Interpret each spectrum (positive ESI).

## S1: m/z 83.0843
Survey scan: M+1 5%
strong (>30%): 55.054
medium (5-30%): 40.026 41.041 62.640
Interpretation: Losses from the precursor: C2H4 to 55.054. Ion formula C6H11+; adduct and structure open. This scan alone may not settle the call. Elutes at 469 s. Energy setting: 20.
Structure candidates for C6H12O [M+H-H2O]+, most likely first: 3-Hexen-1-ol, CCC=CCCO: 0.07; 1-hexen-3-ol, C=CC(O)CCC: 0.05; 1-Methylcyclopentanol, CC1(O)CCCC1: 0.04; Cyclohexanol, OC1CCCCC1: 0.03; 3-Methyl-1-penten-3-ol, C=CC(C)(O)CC: 0.03; other: 0.78

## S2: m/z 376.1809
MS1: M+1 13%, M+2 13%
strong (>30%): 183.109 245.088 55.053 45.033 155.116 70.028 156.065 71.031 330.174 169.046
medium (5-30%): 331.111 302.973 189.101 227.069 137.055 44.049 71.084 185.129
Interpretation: Losses from the precursor: CH2O2 to 330.174. Tentative composition C19H26N3O5+. This scan alone may not settle the call. Elutes at 472 s. Energy setting: 20.

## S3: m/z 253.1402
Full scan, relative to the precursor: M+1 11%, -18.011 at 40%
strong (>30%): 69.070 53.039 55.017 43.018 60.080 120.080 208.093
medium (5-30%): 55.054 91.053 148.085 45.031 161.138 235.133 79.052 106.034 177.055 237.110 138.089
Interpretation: Fragments with one fitting formula: 69.070 C5H9+, 60.080 C3H10N+, 55.054 C4H7+, 55.017 C3H3O+, 43.018 C2H3O+. Tentative formulas, best first: C10H17N6O2+ 0.49. Elutes at 468 s. Energy setting: 20.

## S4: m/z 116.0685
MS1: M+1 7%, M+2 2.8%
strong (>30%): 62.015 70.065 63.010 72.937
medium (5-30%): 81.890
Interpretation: Tentative composition C5H10NO2+. This scan alone may not settle the call. Elutes at 471 s. Energy setting: 20.
Structure candidates for C5H9NO2 [M+H]+, most likely first: Proline, O=C(O)C1CCCN1: 0.21; Allylglycine, C=CCC(N)C(=O)O: 0.06; 2-(prop-1-en-2-ylamino)acetic acid, C=C(C)NCC(=O)O: 0.03; other: 0.70

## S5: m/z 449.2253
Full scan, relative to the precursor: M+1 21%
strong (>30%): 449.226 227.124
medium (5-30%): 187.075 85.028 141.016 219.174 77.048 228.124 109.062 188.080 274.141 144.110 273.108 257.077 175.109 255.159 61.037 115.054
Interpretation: Unknown. Elutes at 472 s. Energy setting: 20.

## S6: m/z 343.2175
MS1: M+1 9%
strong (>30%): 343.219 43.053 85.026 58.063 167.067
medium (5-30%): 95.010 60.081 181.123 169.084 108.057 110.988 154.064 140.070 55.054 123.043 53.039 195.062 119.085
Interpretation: Fragments with one fitting formula: 60.081 C3H10N+, 58.063 C3H8N+, 55.054 C4H7+, 53.039 C4H5+, 43.053 C3H7+. Elutes at 470 s. Energy setting: 20.

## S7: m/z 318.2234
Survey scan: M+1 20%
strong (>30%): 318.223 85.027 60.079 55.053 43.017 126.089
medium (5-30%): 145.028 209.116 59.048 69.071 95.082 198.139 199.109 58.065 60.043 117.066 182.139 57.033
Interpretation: Fragments with one fitting formula: 69.071 C5H9+, 60.079 C3H10N+, 59.048 C3H7O+, 55.053 C4H7+, 43.017 C2H3O+. Tentative formulas, best first: C16H32NO5+ 0.29. Elutes at 473 s. Energy setting: 20.

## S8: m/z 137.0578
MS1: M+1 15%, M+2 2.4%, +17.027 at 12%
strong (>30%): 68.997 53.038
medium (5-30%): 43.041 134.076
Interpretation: Tentative composition C8H9O2+. This scan alone may not settle the call. Elutes at 469 s. Energy setting: 20.

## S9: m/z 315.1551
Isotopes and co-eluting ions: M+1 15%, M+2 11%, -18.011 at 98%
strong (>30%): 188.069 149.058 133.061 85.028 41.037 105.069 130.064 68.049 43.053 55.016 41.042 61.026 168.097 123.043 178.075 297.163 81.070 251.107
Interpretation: Fragments with one fitting formula: 81.070 C6H9+, 55.016 C3H3O+, 43.053 C3H7+, 41.037 C3H5+. Elutes at 468 s. Energy setting: 20.

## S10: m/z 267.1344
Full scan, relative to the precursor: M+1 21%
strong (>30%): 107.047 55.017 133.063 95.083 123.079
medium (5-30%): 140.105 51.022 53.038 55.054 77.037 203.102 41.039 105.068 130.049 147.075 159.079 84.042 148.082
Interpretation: Fragments with one fitting formula: 55.054 C4H7+, 55.017 C3H3O+, 41.039 C3H5+. Tentative formulas, best first: C13H19N2O4+ 0.10. Elutes at 476 s. Energy setting: 20.

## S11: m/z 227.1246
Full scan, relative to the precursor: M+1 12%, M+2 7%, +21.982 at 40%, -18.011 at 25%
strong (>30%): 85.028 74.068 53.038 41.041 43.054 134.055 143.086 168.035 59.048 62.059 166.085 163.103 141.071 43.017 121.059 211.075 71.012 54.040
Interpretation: Tentative composition C12H19O4+. Possibly formed in the source. Some main peaks are unassigned, so the spectrum may be mixed. Elutes at 475 s. Energy setting: 20.

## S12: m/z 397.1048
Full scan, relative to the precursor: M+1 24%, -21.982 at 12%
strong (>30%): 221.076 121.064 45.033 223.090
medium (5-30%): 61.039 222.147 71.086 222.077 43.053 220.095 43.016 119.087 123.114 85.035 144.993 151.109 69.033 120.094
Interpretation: Losses from the precursor: C6H8O6 to 221.076. Fragments with one fitting formula: 71.086 C5H11+, 45.033 C2H5O+, 43.053 C3H7+, 43.016 C2H3O+. Elutes at 467 s. Energy setting: 20.

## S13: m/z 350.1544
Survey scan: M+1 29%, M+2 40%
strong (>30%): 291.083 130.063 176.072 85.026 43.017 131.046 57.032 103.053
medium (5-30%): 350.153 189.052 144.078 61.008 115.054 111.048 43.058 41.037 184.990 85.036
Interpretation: Losses from the precursor: C3H9N to 291.083. Tentative composition C18H24NO6+. This scan alone may not settle the call. Elutes at 470 s. Energy setting: 20.

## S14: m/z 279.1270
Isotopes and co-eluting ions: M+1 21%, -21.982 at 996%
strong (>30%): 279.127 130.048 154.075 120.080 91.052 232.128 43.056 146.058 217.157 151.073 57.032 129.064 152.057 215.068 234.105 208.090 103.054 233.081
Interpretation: Losses from the precursor: CH3NO to 234.105. Fragments with one fitting formula: 57.032 C3H5O+, 43.056 C3H7+. Elutes at 467 s. Energy setting: 20.

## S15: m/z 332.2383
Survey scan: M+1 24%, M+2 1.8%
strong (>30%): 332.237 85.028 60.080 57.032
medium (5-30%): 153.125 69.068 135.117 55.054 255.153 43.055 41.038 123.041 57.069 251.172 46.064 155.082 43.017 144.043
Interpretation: C17H34NO5+; most likely C17H33NO5 as [M+H]+. No structure assigned. Likely class: Fatty Acyls. This scan alone may not settle the call. Elutes at 474 s. Energy setting: 20.

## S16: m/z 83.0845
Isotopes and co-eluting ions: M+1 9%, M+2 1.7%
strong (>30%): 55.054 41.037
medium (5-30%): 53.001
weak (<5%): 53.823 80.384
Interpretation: Losses from the precursor: C2H4 to 55.054, C3H6 to 41.037. Ion formula C6H11+; adduct and structure open. This scan alone may not settle the call. Elutes at 471 s. Energy setting: 20.
Structure candidates for C6H12O [M+H-H2O]+, most likely first: 3-Hexen-1-ol, CCC=CCCO: 0.07; 1-hexen-3-ol, C=CC(O)CCC: 0.05; 1-Methylcyclopentanol, CC1(O)CCCC1: 0.04; Cyclohexanol, OC1CCCCC1: 0.03; 3-Methyl-1-penten-3-ol, C=CC(C)(O)CC: 0.03; other: 0.78

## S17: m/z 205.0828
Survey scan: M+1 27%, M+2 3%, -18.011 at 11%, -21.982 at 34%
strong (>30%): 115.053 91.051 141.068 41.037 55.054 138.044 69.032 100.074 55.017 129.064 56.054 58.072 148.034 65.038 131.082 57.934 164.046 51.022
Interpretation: Losses from the precursor: CH2O2 + H2O to 141.068, C2H2O3 to 131.082. Tentative composition C12H13O3+. This scan alone may not settle the call. Elutes at 474 s. Energy setting: 20.

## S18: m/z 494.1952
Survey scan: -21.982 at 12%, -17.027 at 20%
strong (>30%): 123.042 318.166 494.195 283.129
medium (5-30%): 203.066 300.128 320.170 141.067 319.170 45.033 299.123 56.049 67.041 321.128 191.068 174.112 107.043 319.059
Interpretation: Losses from the precursor: C6H8O6 to 318.166. Fragments with one fitting formula: 56.049 C3H6N+, 45.033 C2H5O+. Elutes at 473 s. Energy setting: 20.

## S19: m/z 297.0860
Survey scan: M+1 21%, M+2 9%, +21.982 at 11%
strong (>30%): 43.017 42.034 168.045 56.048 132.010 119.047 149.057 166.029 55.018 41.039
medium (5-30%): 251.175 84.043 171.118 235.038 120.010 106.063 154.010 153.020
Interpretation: Losses from the precursor: C5H7NO3 to 168.045. Fragments with one fitting formula: 56.048 C3H6N+, 55.018 C3H3O+, 43.017 C2H3O+, 42.034 C2H4N+, 41.039 C3H5+. Elutes at 473 s. Energy setting: 20.

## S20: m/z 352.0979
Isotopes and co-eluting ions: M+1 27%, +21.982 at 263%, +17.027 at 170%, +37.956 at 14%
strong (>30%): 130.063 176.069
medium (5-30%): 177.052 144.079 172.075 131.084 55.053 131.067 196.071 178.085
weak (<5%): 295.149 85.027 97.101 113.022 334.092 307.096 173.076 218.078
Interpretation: Losses from the precursor: C6H8O6 to 176.069. Fragments with one fitting formula: 55.053 C4H7+. Tentative formulas, best first: C11H18N3O10+ 0.23. Elutes at 468 s. Energy setting: 20.

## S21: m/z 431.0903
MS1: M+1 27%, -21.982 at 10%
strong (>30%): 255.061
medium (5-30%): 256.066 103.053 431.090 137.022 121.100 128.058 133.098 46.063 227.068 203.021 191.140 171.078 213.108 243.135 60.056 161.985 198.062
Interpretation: Losses from the precursor: C6H8O6 to 255.061. Fragments with one fitting formula: 46.063 C2H8N+. Tentative formulas, best first: C16H19N2O12+ 0.28. Elutes at 467 s. Energy setting: 20.

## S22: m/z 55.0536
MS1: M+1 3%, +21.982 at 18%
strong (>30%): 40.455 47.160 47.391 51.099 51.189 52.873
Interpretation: Tentative composition C4H7+. Possibly formed in the source. Some main peaks are unassigned, so the spectrum may be mixed. Elutes at 470 s. Energy setting: 20.

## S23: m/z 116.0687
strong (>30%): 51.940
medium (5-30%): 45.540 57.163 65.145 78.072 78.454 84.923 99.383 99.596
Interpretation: Ion formula C5H10NO2+; adduct and structure open. This scan alone may not settle the call. Some main peaks are unassigned, so the spectrum may be mixed. Elutes at 472 s. Energy setting: 20.

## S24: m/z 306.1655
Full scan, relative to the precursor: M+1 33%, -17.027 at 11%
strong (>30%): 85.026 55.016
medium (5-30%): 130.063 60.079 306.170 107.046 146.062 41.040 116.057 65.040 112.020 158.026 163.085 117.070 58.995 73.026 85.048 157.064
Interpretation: Tentative composition C17H24NO4+. This scan alone may not settle the call. Elutes at 474 s. Energy setting: 20.

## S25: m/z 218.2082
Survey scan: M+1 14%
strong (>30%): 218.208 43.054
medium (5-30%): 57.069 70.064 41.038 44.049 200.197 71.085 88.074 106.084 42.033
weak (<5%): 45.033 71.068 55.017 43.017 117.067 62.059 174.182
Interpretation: Losses from the precursor: H2O to 200.197. C12H28NO2+; most likely C12H27NO2 as [M+H]+. No structure assigned. Likely class: Organonitrogen compounds. Elutes at 476 s. Energy setting: 20.
Structure candidates for C12H27NO2 [M+H]+, most likely first: 2-[2-hydroxyethyl(octyl)amino]ethanol, CCCCCCCCN(CCO)CCO: 0.30; other: 0.70

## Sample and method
Sample origin: Homo sapiens
Instrument: Bruker TIMS tof MS
Preparation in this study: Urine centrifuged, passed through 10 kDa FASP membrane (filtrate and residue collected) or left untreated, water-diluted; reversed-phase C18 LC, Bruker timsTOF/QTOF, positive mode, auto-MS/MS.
This injection: material: urine; extract: FASP filtrate; factor: Metabolite peak Area; sample source: Urine; chromatography: Reversed phase; Bruker Intensity Solo 1.8 C18-2 (2.1 × 100 mm 1.8 μm 90 Å)
Dataset: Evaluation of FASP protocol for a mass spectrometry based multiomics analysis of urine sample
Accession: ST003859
